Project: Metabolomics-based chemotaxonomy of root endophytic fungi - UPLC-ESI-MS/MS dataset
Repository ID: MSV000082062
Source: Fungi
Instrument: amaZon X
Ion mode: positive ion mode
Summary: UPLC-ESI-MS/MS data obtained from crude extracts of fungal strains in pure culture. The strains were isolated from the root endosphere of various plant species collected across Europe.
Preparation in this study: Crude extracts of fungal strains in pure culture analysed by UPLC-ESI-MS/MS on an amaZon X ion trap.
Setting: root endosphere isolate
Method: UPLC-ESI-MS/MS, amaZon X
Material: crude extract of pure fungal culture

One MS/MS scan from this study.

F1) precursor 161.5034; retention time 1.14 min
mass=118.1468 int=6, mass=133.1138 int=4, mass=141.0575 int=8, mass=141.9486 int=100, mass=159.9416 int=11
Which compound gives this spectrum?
Reads as inorganic or metal-containing ion.
